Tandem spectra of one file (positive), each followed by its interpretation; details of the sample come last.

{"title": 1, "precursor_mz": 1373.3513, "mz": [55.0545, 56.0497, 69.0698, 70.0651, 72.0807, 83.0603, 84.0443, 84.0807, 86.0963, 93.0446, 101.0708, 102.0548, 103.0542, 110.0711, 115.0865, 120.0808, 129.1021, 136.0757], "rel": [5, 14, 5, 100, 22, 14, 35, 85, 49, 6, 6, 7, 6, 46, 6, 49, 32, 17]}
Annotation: Low-mass fragments fit 136.0757 C8H10NO+, 129.1021 C6H13N2O+, 120.0808 C8H10N+, 115.0865 C5H11N2O+, 110.0711 C5H8N3+, 103.0542 C8H7+, 102.0548 C4H8NO2+, 101.0708 C4H9N2O+, 93.0446 C5H5N2+, 86.0963 C5H12N+, 84.0807 C5H10N+, 84.0443 C4H6NO+, 83.0603 C4H7N2+, 72.0807 C4H10N+, 70.0651 C4H8N+, 56.0497 C3H6N+, 55.0545 C4H7+. Commonly read as 136.0757 (tyrosine immonium), 120.0808 (phenylalanine immonium), 110.0711 (histidine immonium), though other structures fit. No confident formula. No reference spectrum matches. tR 5.9 min.

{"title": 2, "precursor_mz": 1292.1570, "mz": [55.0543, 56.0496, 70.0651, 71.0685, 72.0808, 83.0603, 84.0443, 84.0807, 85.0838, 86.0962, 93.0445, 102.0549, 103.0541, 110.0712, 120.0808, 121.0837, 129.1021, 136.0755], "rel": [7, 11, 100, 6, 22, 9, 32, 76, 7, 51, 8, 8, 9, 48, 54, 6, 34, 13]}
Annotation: Low-mass fragments fit 136.0755 C8H10NO+, 129.1021 C6H13N2O+, 120.0808 C8H10N+, 110.0712 C5H8N3+, 103.0541 C8H7+, 102.0549 C4H8NO2+, 93.0445 C5H5N2+, 86.0962 C5H12N+, 84.0807 C5H10N+, 84.0443 C4H6NO+, 83.0603 C4H7N2+, 72.0808 C4H10N+, 70.0651 C4H8N+, 56.0496 C3H6N+, 55.0543 C4H7+. Commonly read as 120.0808 (phenylalanine immonium), 110.0712 (histidine immonium), 86.0962 (leucine or isoleucine immonium), though other structures fit. No confident formula. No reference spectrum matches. tR 5.9 min.

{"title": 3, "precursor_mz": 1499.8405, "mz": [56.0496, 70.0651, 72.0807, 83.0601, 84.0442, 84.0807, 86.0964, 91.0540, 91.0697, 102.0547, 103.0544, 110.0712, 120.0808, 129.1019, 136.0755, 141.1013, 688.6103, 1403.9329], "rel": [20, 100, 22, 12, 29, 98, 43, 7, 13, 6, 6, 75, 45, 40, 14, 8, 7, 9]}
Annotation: Low-mass fragments fit 136.0755 C8H10NO+, 129.1019 C6H13N2O+, 120.0808 C8H10N+, 110.0712 C5H8N3+, 103.0544 C8H7+, 102.0547 C4H8NO2+, 91.0540 C7H7+, 86.0964 C5H12N+, 84.0807 C5H10N+, 84.0442 C4H6NO+, 83.0601 C4H7N2+, 72.0807 C4H10N+, 70.0651 C4H8N+, 56.0496 C3H6N+. Commonly read as 120.0808 (phenylalanine immonium), 110.0712 (histidine immonium), 86.0964 (leucine or isoleucine immonium), though other structures fit. No confident formula. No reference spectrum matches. tR 6.0 min.

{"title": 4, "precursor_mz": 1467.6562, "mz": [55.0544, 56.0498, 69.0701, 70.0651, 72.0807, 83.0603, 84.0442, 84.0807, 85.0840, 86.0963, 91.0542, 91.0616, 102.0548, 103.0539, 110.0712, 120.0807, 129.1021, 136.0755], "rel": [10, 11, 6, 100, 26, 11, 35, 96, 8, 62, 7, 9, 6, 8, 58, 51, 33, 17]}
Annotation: Low-mass fragments fit 136.0755 C8H10NO+, 129.1021 C6H13N2O+, 120.0807 C8H10N+, 110.0712 C5H8N3+, 103.0539 C8H7+, 102.0548 C4H8NO2+, 91.0542 C7H7+, 86.0963 C5H12N+, 84.0807 C5H10N+, 84.0442 C4H6NO+, 83.0603 C4H7N2+, 72.0807 C4H10N+, 70.0651 C4H8N+, 69.0701 C5H9+, 56.0498 C3H6N+, 55.0544 C4H7+. Commonly read as 136.0755 (tyrosine immonium), 120.0807 (phenylalanine immonium), 110.0712 (histidine immonium), though other structures fit. No confident formula. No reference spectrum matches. tR 6.0 min.

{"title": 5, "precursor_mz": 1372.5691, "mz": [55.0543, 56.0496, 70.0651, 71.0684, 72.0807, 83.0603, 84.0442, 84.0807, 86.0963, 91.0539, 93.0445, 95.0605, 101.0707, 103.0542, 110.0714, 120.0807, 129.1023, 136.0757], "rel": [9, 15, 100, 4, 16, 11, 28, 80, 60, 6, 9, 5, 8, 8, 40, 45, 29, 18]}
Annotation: Low-mass fragments fit 136.0757 C8H10NO+, 129.1023 C6H13N2O+, 120.0807 C8H10N+, 110.0714 C5H8N3+, 103.0542 C8H7+, 101.0707 C4H9N2O+, 95.0605 C5H7N2+, 93.0445 C5H5N2+, 91.0539 C7H7+, 86.0963 C5H12N+, 84.0807 C5H10N+, 84.0442 C4H6NO+, 83.0603 C4H7N2+, 72.0807 C4H10N+, 70.0651 C4H8N+, 56.0496 C3H6N+, 55.0543 C4H7+. Commonly read as 136.0757 (tyrosine immonium), 120.0807 (phenylalanine immonium), 110.0714 (histidine immonium), though other structures fit. No confident formula. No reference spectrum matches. tR 6.0 min.

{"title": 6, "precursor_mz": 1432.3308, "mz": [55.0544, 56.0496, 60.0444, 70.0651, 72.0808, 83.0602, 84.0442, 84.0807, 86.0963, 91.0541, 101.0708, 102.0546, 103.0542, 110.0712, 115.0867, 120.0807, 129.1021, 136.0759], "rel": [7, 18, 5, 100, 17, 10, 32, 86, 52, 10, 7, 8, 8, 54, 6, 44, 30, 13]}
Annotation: Low-mass fragments fit 136.0759 C8H10NO+, 129.1021 C6H13N2O+, 120.0807 C8H10N+, 115.0867 C5H11N2O+, 110.0712 C5H8N3+, 103.0542 C8H7+, 102.0546 C4H8NO2+, 101.0708 C4H9N2O+, 91.0541 C7H7+, 86.0963 C5H12N+, 84.0807 C5H10N+, 84.0442 C4H6NO+, 83.0602 C4H7N2+, 72.0808 C4H10N+, 70.0651 C4H8N+, 60.0444 C2H6NO+, 56.0496 C3H6N+, 55.0544 C4H7+. Commonly read as 120.0807 (phenylalanine immonium), 110.0712 (histidine immonium), 86.0963 (leucine or isoleucine immonium), though other structures fit. No confident formula. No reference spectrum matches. tR 6.0 min.

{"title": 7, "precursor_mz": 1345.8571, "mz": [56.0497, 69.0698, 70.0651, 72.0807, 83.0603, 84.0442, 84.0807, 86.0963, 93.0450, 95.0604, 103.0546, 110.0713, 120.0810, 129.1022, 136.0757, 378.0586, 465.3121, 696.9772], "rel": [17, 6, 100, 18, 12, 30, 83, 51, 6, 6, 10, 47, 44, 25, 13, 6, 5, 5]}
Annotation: Low-mass fragments fit 136.0757 C8H10NO+, 129.1022 C6H13N2O+, 120.0810 C8H10N+, 110.0713 C5H8N3+, 103.0546 C8H7+, 95.0604 C5H7N2+, 93.0450 C5H5N2+, 86.0963 C5H12N+, 84.0807 C5H10N+, 84.0442 C4H6NO+, 83.0603 C4H7N2+, 72.0807 C4H10N+, 70.0651 C4H8N+, 69.0698 C5H9+, 56.0497 C3H6N+. Commonly read as 120.0810 (phenylalanine immonium), 110.0713 (histidine immonium), 86.0963 (leucine or isoleucine immonium), though other structures fit. No confident formula. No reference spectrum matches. tR 6.0 min.

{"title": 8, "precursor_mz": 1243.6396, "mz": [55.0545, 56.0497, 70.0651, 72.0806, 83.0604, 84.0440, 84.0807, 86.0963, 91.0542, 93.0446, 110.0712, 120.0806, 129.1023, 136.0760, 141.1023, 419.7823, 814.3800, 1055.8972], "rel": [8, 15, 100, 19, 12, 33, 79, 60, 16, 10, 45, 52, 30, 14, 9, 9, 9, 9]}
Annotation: Low-mass fragments fit 141.1023 C7H13N2O+, 136.0760 C8H10NO+, 129.1023 C6H13N2O+, 120.0806 C8H10N+, 110.0712 C5H8N3+, 93.0446 C5H5N2+, 91.0542 C7H7+, 86.0963 C5H12N+, 84.0807 C5H10N+, 84.0440 C4H6NO+, 83.0604 C4H7N2+, 72.0806 C4H10N+, 70.0651 C4H8N+, 56.0497 C3H6N+, 55.0545 C4H7+. Commonly read as 120.0806 (phenylalanine immonium), 110.0712 (histidine immonium), 91.0542 (benzyl or tropylium), though other structures fit. No confident formula. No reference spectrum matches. tR 6.0 min.

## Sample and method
Organism or sample type: Mus musculus
Instrument: Q Exactive
Extract: 70% methanol
Genotype: Baat knockout
Material: blood serum
Dataset: BAAT knockout mouse metabolome
Repository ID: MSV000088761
